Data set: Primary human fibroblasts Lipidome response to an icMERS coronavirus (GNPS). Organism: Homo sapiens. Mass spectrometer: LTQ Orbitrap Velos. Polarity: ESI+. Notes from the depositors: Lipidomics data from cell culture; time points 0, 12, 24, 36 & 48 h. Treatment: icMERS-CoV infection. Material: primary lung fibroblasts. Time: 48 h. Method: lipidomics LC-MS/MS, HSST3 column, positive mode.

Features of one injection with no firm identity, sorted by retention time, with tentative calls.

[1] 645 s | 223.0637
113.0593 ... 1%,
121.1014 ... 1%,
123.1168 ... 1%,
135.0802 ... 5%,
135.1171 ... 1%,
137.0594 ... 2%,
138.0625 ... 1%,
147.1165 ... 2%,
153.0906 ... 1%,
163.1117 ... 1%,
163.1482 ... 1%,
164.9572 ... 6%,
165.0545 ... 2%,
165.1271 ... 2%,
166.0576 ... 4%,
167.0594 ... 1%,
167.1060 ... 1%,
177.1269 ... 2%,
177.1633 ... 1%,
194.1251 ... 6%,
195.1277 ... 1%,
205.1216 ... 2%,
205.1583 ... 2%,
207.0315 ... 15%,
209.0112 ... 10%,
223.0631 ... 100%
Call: Reads as siloxane background ion. A better scan would help confirm this.

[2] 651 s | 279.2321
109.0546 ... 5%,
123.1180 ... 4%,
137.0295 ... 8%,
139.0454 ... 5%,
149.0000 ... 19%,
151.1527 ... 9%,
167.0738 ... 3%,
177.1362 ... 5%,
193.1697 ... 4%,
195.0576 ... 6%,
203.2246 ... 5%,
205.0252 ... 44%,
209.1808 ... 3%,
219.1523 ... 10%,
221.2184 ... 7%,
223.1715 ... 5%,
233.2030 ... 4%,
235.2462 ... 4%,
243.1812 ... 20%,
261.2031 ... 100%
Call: Composition C18H31O2+; not identified further. A better scan would help confirm this. Much of the strong signal is not assigned to this ion.

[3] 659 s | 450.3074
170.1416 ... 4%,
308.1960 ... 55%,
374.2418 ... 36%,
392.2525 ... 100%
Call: Not annotated.

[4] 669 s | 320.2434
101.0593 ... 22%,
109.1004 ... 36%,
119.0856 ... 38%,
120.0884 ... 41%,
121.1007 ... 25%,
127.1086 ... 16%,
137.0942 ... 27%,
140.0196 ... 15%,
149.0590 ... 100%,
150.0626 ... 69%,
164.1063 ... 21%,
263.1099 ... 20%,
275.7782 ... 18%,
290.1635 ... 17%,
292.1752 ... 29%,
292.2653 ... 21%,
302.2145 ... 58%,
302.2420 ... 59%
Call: By mass alone: 119.0856 C9H11+.

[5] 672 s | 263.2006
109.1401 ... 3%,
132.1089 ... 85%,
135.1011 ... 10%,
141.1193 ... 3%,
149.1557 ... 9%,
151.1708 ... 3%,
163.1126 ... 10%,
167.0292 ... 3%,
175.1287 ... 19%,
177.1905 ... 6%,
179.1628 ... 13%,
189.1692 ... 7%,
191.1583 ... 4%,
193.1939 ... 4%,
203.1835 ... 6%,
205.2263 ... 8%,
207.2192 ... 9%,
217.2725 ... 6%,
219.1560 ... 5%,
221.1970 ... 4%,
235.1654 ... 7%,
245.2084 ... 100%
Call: Tentative composition C17H27O2+. A better scan would help confirm this. Much of the strong signal is not assigned to this ion.

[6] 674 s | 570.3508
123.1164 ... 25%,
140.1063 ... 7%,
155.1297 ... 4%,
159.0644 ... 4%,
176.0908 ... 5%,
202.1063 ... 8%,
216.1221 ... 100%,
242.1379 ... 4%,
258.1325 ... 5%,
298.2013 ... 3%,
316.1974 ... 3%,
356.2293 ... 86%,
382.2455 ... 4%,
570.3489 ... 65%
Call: By mass alone: 123.1164 C9H15+. Formula candidates: C26H52NO12+, score 0.12.

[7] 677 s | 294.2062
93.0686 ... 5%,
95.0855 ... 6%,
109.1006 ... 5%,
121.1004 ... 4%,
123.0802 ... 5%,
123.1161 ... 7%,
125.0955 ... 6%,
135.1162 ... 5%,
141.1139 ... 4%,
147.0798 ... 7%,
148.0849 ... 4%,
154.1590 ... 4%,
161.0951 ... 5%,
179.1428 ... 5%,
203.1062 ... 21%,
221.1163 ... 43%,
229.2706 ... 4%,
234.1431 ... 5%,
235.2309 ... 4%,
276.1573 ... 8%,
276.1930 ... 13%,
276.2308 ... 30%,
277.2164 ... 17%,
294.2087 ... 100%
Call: By mass alone: 154.1590 C10H20N+, 135.1162 C10H15+, 123.1161 C9H15+, 121.1004 C9H13+, 109.1006 C8H13+, 95.0855 C7H11+.

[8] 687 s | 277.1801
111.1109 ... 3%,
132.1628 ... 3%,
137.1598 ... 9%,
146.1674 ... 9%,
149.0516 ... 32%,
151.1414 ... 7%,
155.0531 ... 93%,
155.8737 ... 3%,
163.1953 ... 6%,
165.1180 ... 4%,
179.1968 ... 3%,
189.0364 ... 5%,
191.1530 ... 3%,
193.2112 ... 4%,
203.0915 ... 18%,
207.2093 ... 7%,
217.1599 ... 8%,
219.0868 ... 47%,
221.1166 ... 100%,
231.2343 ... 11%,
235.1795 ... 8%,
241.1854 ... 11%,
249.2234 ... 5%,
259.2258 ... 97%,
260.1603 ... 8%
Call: Composition C17H25O3+; not identified further. A better scan would help confirm this. Much of the strong signal is not assigned to this ion.
